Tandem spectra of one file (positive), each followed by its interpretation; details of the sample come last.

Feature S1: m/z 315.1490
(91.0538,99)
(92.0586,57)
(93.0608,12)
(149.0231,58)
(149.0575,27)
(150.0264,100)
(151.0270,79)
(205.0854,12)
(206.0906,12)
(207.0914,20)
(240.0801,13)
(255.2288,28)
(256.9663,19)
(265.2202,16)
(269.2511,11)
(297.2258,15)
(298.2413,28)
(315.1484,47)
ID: Small ions: 91.0538 C7H7+. Often a marker: 91.0538 (benzyl or tropylium); isomers are possible. Retention 1.1 min.

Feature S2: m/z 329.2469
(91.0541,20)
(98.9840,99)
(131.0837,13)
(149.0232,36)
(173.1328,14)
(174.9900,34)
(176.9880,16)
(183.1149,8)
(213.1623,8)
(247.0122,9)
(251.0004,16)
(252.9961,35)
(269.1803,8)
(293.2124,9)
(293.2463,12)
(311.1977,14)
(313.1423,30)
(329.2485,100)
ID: Tentative composition C22H33O2+. Retention 0.9 min.

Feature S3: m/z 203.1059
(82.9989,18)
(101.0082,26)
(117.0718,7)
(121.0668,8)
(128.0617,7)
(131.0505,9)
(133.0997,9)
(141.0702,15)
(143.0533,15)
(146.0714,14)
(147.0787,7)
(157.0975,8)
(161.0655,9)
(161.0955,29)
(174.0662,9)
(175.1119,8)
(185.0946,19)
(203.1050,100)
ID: Composition C13H15O2+; not identified further. A better scan would help confirm this. Retention 1.0 min.

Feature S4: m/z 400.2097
(88.0760,17)
(88.1127,100)
(199.0720,11)
(299.1620,6) = C19H23O3+
(300.1630,12)
(339.9671,5)
ID: Tentative composition C23H30NO5+. A better scan would help confirm this. (p = 0.71). Retention 1.1 min.

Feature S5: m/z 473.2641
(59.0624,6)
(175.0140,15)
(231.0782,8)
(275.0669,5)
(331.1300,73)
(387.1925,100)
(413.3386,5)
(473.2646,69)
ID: Tentative composition C22H43NaO7P+. This ion alone may not settle the call. Retention 1.0 min.

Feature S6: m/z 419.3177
(59.0616,3)
(117.0736,5)
(135.1143,3)
(149.0226,36) = C8H5O3+
(183.1138,3)
(275.1617,10)
(297.2561,6) = C22H33+
(298.9435,4)
(299.1412,8)
(303.2303,2) = C20H31O2+
(331.2616,7) = C22H35O2+ loss of C4H8O2
(359.3004,14)
(365.2813,5) = C26H37O+ loss of 3 H2O
(383.2920,18) = C26H39O2+ loss of 2 H2O
(383.3103,7)
(401.3032,4) = C26H41O3+ loss of H2O
(401.3578,5)
(419.3155,100) = precursor
ID: Tentative composition C26H43O4+. A better scan would help confirm this. (p = 0.69). Retention 1.2 min.
Structure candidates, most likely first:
- Diisononyl phthalate, CC(C)CCCCCCOC(=O)c1ccccc1C(=O)OCCCCCCC(C)C as [M+H]+ (14%)
- CCC1C(O)C2C3CCC(C(C)CCC(=O)O)C3(C)CC(O)C2C2(C)CCC(O)CC12 as [M+H-H2O]+ (7%)
- CCC1C(O)C2C(CC(O)C3(C)C(C(C)CCC(=O)O)CCC23)C2(C)CCC(O)CC12 as [M+H-H2O]+ (6%)
- something else (73%)

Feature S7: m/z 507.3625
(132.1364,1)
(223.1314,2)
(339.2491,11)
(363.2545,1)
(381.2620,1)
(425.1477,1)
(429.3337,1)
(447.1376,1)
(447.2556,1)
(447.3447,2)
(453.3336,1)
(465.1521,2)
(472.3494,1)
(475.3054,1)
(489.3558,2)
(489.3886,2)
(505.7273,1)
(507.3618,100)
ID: Candidate ion formulas, none certain: C25H51N2O8+, score 0.57. The first would be C25H50N2O8 as [M+H]+. Assuming C25H51N2O8+: fragment formulas: 489.3558 C25H49N2O7+, 453.3336 C25H45N2O5+, 447.3447 C23H47N2O6+, 429.3337 C23H45N2O5+, 381.2620 C22H37O5+, 363.2545 C22H35O4+, 339.2491 C15H35N2O6+, 223.1314 C13H19O3+. Retention 0.9 min.

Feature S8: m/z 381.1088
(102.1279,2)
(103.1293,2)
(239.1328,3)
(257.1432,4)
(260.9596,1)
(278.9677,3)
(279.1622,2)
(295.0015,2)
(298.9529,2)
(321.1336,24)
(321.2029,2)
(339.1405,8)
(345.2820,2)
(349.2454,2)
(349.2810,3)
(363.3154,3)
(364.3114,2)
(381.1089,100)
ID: Tentative composition C20H22KO5+. This ion alone may not settle the call. Retention 1.0 min.

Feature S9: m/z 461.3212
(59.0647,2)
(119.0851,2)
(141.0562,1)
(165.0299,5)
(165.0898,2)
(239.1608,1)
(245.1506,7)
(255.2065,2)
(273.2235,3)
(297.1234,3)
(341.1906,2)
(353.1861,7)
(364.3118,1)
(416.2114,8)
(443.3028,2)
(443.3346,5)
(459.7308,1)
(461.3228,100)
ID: Small ions: 119.0851 C9H11+. Retention 1.0 min.

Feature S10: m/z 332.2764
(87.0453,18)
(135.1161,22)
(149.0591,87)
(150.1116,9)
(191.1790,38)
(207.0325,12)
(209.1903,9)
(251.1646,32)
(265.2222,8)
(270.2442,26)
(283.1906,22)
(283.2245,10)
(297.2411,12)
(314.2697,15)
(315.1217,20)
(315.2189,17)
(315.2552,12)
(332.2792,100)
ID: Likely siloxane background ion. A better scan would help confirm this. (p = 0.93). Retention 0.9 min.

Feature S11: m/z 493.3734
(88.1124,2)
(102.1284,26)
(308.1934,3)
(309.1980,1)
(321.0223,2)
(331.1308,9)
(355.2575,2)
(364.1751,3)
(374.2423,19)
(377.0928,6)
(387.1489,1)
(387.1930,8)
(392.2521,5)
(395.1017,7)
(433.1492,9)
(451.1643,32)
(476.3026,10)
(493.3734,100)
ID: Small ions: 102.1284 C6H16N+, 88.1124 C5H14N+. Retention 0.8 min.

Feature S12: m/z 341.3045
(95.0865,10) = C7H11+
(109.1010,11) = C8H13+
(133.1000,10) = C10H13+
(152.0605,15)
(165.0667,20)
(166.0756,10)
(229.0411,11)
(240.1328,11)
(245.2240,9)
(247.0495,11)
(253.2480,9)
(258.1409,11)
(263.2364,45) = C18H31O+ loss of C3H10O2
(281.2462,100) = C18H33O2+ loss of C3H8O
(299.2584,60) = C18H35O3+ loss of C3H6
(301.1407,19)
(323.2551,10)
(341.3034,57) = precursor
ID: Tentative composition C21H41O3+. This spectrum alone may not be enough to confirm it. (p = 0.57). Retention 0.9 min.

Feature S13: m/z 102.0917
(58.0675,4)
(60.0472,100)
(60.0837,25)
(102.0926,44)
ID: Tentative composition C5H12NO+. Much of the strong signal is not assigned to this ion. Retention 1.1 min.

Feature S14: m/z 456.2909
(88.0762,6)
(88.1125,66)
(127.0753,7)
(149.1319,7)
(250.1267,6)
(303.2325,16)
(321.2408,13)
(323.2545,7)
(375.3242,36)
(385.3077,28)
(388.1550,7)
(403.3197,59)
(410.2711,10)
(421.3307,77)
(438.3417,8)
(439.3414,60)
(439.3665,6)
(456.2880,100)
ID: Small ions: 149.1319 C11H17+, 88.1125 C5H14N+, 88.0762 C4H10NO+. Retention 0.9 min.

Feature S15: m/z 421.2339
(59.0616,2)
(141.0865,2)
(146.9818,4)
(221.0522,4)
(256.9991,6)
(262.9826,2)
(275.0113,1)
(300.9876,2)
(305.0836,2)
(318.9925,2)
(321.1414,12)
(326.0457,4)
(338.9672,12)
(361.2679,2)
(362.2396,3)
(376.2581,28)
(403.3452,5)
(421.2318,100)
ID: Composition C18H39NaO7P+; not identified further. Retention 1.2 min.

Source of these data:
Source: Homo sapiens
Preparation in this study: Serum lipid extraction.
Method: LC-QTOF positive mode
Clinical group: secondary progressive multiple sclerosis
Material: serum
Dataset: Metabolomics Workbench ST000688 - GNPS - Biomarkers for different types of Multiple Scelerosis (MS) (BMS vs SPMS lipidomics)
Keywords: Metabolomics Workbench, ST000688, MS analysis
